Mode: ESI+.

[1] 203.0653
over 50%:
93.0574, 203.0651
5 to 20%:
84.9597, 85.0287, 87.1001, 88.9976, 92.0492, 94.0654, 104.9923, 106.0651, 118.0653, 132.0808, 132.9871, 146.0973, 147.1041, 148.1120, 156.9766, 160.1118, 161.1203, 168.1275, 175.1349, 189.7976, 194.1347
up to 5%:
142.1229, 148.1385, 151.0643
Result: Fragments with one fitting formula: 118.0653 C8H8N+, 92.0492 C6H6N+, 85.0287 C4H5O2+. No confident formula. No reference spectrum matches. tR 5.0 min.

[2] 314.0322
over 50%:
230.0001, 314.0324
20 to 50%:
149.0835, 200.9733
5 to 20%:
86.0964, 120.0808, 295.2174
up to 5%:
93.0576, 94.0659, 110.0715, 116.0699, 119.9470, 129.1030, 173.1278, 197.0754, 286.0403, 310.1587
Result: Ion formula probably C12H15BrN3O2+. What was isolated is the M+2 isotope of that ion. tR 4.8 min.

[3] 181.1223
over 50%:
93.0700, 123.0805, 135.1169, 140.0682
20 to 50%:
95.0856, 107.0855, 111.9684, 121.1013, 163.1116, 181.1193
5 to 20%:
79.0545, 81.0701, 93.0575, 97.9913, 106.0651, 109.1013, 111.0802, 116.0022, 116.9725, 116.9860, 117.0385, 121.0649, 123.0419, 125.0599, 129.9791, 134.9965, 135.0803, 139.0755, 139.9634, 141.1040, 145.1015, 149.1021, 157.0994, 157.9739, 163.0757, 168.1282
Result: Ion C11H17O2+, likely [M+H]+ of C11H16O2; structure open. tR 5.0 min.
Annotated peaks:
  163.1116 C11H15O+ (loss of H2O)
  145.1015 C11H13+ (loss of 2 H2O)
  139.0755 C8H11O2+ (loss of C3H6)
  135.1169 C10H15+ (loss of CH2O2)
  135.0803 C9H11O+ (loss of C2H6O)
  125.0599 C7H9O2+ (loss of C4H8)
  123.0805 C8H11O+ (loss of C3H6O)
  121.1013 C9H13+ (loss of C2H4O2)
  121.0649 C8H9O+ (loss of C3H8O)
  111.0802 C7H11O+ (loss of C4H6O)
  109.1013 C8H13+ (loss of C3H4O2)
  107.0855 C8H11+ (loss of C3H6O2)
  95.0856 C7H11+ (loss of C4H6O2)
  93.0700 C7H9+ (loss of C4H8O2)
  81.0701 C6H9+
  79.0545 C6H7+

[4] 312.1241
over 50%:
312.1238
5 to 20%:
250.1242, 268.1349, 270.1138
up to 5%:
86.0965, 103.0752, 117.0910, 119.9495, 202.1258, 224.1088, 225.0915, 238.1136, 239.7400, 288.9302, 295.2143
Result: Ion C13H23NNaO4S+, likely [M+Na]+ of C13H23NO4S; structure open. Class: Carboxylic acids and derivatives. This ion alone may not settle the call. tR 4.9 min.
Annotated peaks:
  312.1238 C13H23NNaO4S+ (precursor)
  270.1138 C11H21NNaO3S+ (loss of C2H2O)
  268.1349 C12H23NNaO2S+ (loss of CO2)
  250.1242 C12H21NNaOS+ (loss of CH2O3)
  225.0915 C10H18NaO2S+ (loss of C3H5NO2)
  224.1088 C10H19NNaOS+ (loss of C3H4O3)
  202.1258 C10H20NOS+
  117.0910 C6H13O2+
  103.0752 C5H11O2+
  86.0965 C5H12N+

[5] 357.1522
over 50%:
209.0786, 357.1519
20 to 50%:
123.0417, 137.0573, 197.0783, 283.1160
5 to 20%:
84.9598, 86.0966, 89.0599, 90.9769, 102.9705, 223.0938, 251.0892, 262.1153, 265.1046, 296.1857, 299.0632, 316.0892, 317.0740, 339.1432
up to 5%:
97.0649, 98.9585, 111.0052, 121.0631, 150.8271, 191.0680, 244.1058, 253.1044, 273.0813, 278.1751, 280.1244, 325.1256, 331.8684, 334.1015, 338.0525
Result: Fragments with one fitting formula: 89.0599 C4H9O2+, 86.0966 C5H12N+. No confident formula. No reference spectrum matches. tR 4.9 min.

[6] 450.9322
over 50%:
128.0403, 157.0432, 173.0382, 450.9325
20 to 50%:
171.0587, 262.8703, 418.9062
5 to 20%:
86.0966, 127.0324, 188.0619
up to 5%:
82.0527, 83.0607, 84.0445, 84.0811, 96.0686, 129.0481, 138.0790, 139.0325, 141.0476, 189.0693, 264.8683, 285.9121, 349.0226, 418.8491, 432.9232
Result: Neutral losses: CH4O to 418.9062. Fragments with one fitting formula: 86.0966 C5H12N+. No confident formula. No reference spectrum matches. tR 4.9 min.

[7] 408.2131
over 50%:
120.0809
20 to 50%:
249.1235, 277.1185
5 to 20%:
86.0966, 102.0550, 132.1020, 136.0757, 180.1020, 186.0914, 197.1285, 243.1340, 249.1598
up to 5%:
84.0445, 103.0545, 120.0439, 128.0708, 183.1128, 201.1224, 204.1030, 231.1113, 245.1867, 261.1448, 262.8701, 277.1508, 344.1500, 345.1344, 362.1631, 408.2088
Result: Ion C20H30N3O6+, likely [M+H]+ of C20H29N3O6; structure open. Class: Polypeptides. tR 4.9 min.
Annotated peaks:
  408.2088 C20H30N3O6+ (precursor)
  277.1185 C14H17N2O4+
  249.1598 C14H21N2O2+
  249.1235 C13H17N2O3+
  243.1340 C11H19N2O4+
  197.1285 C10H17N2O2+
  186.0914 C12H12NO+
  180.1020 C10H14NO2+
  136.0757 C8H10NO+
  132.1020 C6H14NO2+
  120.0809 C8H10N+
  102.0550 C4H8NO2+
  86.0966 C5H12N+
  84.0445 C4H6NO+
Possible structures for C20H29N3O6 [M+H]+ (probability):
  Phe-Glu-Leu, CC(C)CC(NC(=O)C(CCC(=O)O)NC(=O)C(N)Cc1ccccc1)C(=O)O 0.30
  Phe-Glu-Ile, CCC(C)C(NC(=O)C(CCC(=O)O)NC(=O)C(N)Cc1ccccc1)C(=O)O 0.14
  something else 0.56

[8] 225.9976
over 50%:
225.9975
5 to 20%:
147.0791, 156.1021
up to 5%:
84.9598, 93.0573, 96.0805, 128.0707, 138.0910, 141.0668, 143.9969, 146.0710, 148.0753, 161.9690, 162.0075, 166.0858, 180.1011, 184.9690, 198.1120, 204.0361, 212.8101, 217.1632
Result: No confident formula. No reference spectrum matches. tR 4.8 min.

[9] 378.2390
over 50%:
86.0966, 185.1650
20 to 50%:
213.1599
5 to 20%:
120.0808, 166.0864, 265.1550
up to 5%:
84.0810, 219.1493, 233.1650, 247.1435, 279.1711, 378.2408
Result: [M+H]+ of C20H31N3O4; a weak lead is Ile-Val-Phe, CCC(C)C(N)C(=O)NC(C(=O)NC(Cc1ccccc1)C(=O)O)C(C)C or something close to it. Class: Polypeptides. tR 4.8 min.
Annotated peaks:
  378.2408 C20H32N3O4+ (precursor)
  265.1550 C14H21N2O3+
  219.1493 C13H19N2O+
  213.1599 C11H21N2O2+
  185.1650 C10H21N2O+
  166.0864 C9H12NO2+
  120.0808 C8H10N+
  86.0966 C5H12N+
Possible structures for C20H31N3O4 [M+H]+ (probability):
  Ile-Val-Phe, CCC(C)C(N)C(=O)NC(C(=O)NC(Cc1ccccc1)C(=O)O)C(C)C 0.13
  Leu-Val-Phe, CC(C)CC(N)C(=O)NC(C(=O)NC(Cc1ccccc1)C(=O)O)C(C)C 0.10
  Val-Leu-Phe, CC(C)CC(NC(=O)C(N)C(C)C)C(=O)NC(Cc1ccccc1)C(=O)O 0.07
  Val-Ile-Phe, CCC(C)C(NC(=O)C(N)C(C)C)C(=O)NC(Cc1ccccc1)C(=O)O 0.06
  something else 0.64

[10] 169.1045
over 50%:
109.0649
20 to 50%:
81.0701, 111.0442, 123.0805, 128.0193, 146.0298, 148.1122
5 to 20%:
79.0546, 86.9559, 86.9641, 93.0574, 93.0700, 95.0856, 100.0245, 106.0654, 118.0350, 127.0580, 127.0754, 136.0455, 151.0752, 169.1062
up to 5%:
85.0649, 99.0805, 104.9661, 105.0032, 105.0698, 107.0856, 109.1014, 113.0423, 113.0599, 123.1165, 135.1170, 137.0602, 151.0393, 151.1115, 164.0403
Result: The ion is C10H17S+. Possibly formed in the source. Much of the strong signal is not assigned to this ion. tR 5.0 min.

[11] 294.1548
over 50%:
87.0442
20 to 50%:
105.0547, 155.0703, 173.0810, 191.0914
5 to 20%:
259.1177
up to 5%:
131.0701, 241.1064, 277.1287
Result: [M+NH4]+ of C12H20O7; best candidate, uncertain: 3R-[3R-(3R-Hydroxybutyryloxy)-butyryloxy)buteric acid, CC(O)CC(=O)OC(C)CC(=O)OC(C)CC(=O)O. Class: Carboxylic acids and derivatives. tR 5.0 min.
Annotated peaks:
  259.1177 C12H19O6+ (loss of H2O + NH3)
  191.0914 C8H15O5+
  173.0810 C8H13O4+
  155.0703 C8H11O3+
  105.0547 C4H9O3+
  87.0442 C4H7O2+
Possible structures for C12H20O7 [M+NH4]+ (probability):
  3R-[3R-(3R-Hydroxybutyryloxy)-butyryloxy)buteric acid, CC(O)CC(=O)OC(C)CC(=O)OC(C)CC(=O)O 0.70
  something else 0.30

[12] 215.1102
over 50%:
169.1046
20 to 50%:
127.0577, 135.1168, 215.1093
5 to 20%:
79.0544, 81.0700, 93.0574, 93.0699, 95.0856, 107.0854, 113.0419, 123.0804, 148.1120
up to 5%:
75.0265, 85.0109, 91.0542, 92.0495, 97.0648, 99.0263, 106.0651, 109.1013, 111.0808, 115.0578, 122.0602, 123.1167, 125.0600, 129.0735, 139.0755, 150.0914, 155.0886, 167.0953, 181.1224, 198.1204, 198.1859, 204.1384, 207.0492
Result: Ion C11H19O2S+, likely [M+H]+ of C11H18O2S; structure open. tR 5.0 min.
Annotated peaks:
  215.1093 C11H19O2S+ (precursor)
  169.1046 C10H17S+ (loss of CH2O2)
  139.0755 C8H11O2+ (loss of C3H8S)
  135.1168 C10H15+ (loss of CH4O2S)
  127.0577 C7H11S+ (loss of C4H8O2)
  123.0804 C8H11O+ (loss of C3H8OS)
  113.0419 C6H9S+
  109.1013 C8H13+
  107.0854 C8H11+
  95.0856 C7H11+
  93.0699 C7H9+
  81.0700 C6H9+
  79.0544 C6H7+

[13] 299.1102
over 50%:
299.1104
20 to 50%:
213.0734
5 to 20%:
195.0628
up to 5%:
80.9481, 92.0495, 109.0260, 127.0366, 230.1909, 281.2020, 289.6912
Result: [M+Na]+ of C12H20O7, probably 3R-[3R-(3R-Hydroxybutyryloxy)-butyryloxy)buteric acid, CC(O)CC(=O)OC(C)CC(=O)OC(C)CC(=O)O. tR 5.0 min.
Annotated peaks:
  299.1104 C12H20NaO7+ (precursor)
  213.0734 C8H14NaO5+ (loss of C4H6O2)
  195.0628 C8H12NaO4+
  127.0366 C4H8NaO3+
Possible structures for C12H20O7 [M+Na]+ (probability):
  3R-[3R-(3R-Hydroxybutyryloxy)-butyryloxy)buteric acid, CC(O)CC(=O)OC(C)CC(=O)OC(C)CC(=O)O 0.71
  something else 0.29

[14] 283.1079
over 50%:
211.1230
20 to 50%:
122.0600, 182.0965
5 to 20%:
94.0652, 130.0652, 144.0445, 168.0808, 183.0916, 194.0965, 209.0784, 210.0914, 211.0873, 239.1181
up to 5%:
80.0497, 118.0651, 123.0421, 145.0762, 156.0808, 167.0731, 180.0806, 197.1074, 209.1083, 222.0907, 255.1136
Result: Ion formula probably C16H15N2O3+. tR 4.9 min.
Annotated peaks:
  239.1181 C15H15N2O+ (loss of CO2)
  211.1230 C14H15N2+ (loss of C2O3)
  211.0873 C13H11N2O+ (loss of C3H4O2)
  210.0914 C14H12NO+ (loss of C2H3NO2)
  194.0965 C14H12N+ (loss of C2H3NO3)
  183.0916 C12H11N2+
  182.0965 C13H12N+
  168.0808 C12H10N+
  144.0445 C9H6NO+
  130.0652 C9H8N+
  122.0600 C7H8NO+
  94.0652 C6H8N+
  80.0497 C5H6N+

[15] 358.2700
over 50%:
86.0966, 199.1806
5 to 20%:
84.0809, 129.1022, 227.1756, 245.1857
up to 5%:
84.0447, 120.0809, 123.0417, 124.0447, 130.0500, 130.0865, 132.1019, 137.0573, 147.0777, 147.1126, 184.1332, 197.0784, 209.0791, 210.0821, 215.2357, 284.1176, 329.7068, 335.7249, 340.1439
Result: Ion C18H36N3O4+, likely [M+H]+ of C18H35N3O4; structure open. tR 5.0 min.
Annotated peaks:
  245.1857 C12H25N2O3+
  227.1756 C12H23N2O2+
  199.1806 C11H23N2O+
  130.0865 C6H12NO2+
  129.1022 C6H13N2O+
  86.0966 C5H12N+
  84.0809 C5H10N+
Possible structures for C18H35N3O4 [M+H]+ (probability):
  Leu-leu-leu, CC(C)CC(N)C(=O)NC(CC(C)C)C(=O)NC(CC(C)C)C(=O)O 0.15
  Ile-Ile-Ile, CCC(C)C(N)C(=O)NC(C(=O)NC(C(=O)O)C(C)CC)C(C)CC 0.04
  something else 0.81

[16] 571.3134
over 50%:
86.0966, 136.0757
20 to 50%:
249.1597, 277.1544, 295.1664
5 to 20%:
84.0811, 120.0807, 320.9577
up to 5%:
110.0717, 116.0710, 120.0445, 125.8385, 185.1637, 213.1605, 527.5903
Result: [M+H]+ of C30H42N4O7; a weak lead is CC(C)CC(NC(=O)C(Cc1ccc(O)cc1)NC(=O)C(CC(C)C)NC(=O)C(N)Cc1ccc(O)cc1)C(=O)O or something close to it. Class: Polypeptides. tR 4.9 min.
Annotated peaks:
  295.1664 C15H23N2O4+
  277.1544 C15H21N2O3+
  249.1597 C14H21N2O2+
  213.1605 C11H21N2O2+
  136.0757 C8H10NO+
  120.0807 C8H10N+
  120.0445 C7H6NO+
  116.0710 C5H10NO2+
  110.0717 C5H8N3+
  86.0966 C5H12N+
  84.0811 C5H10N+

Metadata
Source given for the study: Coral
MS platform: Q Exactive
Title: Coral Organelles
Repository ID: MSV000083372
